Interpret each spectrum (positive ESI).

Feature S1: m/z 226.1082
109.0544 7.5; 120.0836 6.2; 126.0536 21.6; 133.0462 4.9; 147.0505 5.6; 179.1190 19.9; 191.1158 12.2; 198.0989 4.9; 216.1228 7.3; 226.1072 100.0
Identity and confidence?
Tentative composition C11H16NO4+. A better scan would help confirm this. RT = 3.3 min

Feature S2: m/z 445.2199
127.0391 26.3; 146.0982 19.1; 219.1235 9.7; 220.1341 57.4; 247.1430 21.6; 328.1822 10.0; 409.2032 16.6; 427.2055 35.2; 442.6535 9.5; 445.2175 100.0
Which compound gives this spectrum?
No annotation. RT = 3.3 min

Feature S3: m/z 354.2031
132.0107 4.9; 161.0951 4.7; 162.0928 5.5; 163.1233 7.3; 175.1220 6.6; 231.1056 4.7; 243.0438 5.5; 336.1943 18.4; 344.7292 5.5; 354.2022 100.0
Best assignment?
Low-mass fragments fit 163.1233 C10H15N2+. RT = 3.3 min

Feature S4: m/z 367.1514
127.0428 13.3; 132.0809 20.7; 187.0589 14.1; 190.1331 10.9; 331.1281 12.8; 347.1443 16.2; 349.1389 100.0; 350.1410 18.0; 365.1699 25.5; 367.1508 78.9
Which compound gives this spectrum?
Tentative composition C20H24NaO5+. A better scan would help confirm this. RT = 3.4 min

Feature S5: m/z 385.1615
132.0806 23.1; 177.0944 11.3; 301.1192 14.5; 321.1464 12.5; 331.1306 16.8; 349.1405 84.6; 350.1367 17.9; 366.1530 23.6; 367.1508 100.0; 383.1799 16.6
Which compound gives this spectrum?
Tentative formulas, best first: C17H25N2O8+ (score 0.71, explains 58%). The first would be C17H24N2O8 as [M+H]+. If C17H25N2O8+: assigned ions: 367.1508 C17H23N2O7+, 349.1405 C17H21N2O6+, 331.1306 C17H19N2O5+, 321.1464 C16H21N2O5+, 301.1192 C16H17N2O4+, 132.0806 C9H10N+. Precursor loses H2O to 367.1508, 2 H2O to 349.1405, 3 H2O to 331.1306, CH2O2 + H2O to 321.1464. RT = 3.4 min

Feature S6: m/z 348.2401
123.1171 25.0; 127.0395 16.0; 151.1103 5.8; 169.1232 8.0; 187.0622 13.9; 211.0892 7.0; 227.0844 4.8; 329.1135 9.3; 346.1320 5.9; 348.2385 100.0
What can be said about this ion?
Low-mass fragments fit 169.1232 C10H17O2+, 127.0395 C6H7O3+, 123.1171 C9H15+. RT = 3.4 min

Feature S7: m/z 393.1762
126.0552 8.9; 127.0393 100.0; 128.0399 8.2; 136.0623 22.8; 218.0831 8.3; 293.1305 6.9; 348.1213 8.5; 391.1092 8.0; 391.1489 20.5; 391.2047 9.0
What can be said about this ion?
Low-mass fragments fit 127.0393 C6H7O3+, 126.0552 C6H8NO2+. RT = 3.4 min

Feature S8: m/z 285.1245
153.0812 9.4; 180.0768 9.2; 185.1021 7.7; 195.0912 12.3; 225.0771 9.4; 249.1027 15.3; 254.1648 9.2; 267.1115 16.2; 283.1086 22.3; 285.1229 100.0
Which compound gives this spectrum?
Tentative composition C16H17N2O3+. RT = 3.4 min

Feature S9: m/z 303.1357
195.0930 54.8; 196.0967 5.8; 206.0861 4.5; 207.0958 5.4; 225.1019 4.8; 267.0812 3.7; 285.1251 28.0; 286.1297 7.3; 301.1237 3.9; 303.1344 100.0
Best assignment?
Tentatively Aspergillspin B, OCC(O)C(O)CC(O)c1nccc2c1[nH]c1ccccc12 (C16H18N2O4, [M+H]+). (p = 0.58). RT = 3.5 min.
Chance of each structure for C16H18N2O4 [M+H]+: Aspergillspin B, OCC(O)C(O)CC(O)c1nccc2c1[nH]c1ccccc12, p=0.58 | not listed, p=0.42
Assigned peaks: 303.1344: C16H19N2O4+ precursor | 285.1251: C16H17N2O3+ loss of H2O | 225.1019: C14H13N2O+ loss of C2H6O3 | 195.0930: C13H11N2+

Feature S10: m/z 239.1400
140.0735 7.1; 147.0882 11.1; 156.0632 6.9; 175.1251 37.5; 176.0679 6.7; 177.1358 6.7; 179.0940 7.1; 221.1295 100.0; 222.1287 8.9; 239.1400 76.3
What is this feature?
Tentative composition C12H19N2O3+. (p = 0.83). RT = 3.5 min.
Assigned peaks: 239.1400: C12H19N2O3+ precursor | 221.1295: C12H17N2O2+ loss of H2O

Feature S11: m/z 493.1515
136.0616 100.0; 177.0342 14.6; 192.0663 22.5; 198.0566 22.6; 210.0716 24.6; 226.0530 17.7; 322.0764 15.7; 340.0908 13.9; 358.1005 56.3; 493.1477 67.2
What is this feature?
Unassigned. RT = 3.5 min

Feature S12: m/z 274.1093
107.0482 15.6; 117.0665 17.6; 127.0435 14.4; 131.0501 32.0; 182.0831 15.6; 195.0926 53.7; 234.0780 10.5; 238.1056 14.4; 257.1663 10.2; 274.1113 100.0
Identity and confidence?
Unknown. RT = 3.5 min

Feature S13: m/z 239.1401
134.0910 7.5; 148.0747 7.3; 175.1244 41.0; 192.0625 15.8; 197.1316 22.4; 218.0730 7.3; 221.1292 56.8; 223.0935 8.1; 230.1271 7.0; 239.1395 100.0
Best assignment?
The ion is C12H19N2O3+. A better scan would help confirm this. RT = 3.5 min

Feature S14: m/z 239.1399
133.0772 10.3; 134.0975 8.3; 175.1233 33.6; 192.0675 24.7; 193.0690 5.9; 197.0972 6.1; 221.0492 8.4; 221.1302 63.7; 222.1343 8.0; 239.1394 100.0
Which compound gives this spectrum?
The ion is C12H19N2O3+. RT = 3.5 min

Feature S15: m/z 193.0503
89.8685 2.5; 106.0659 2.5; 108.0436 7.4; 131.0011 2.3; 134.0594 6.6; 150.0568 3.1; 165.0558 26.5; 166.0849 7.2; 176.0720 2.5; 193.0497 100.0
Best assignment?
Tentative composition C10H9O4+. A better scan would help confirm this. (p = 0.70). RT = 3.5 min.
Assigned peaks: 193.0497: C10H9O4+ precursor | 165.0558: C9H9O3+ loss of CO

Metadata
Organism: Mus musculus
Mass spectrometer: Bruker impact HD (Q-TOF)
Preparation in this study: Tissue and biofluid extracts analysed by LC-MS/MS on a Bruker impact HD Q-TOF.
Material: maternal liver
Time: embryonic day 17.5
Treatment: saline (vehicle control)
Study: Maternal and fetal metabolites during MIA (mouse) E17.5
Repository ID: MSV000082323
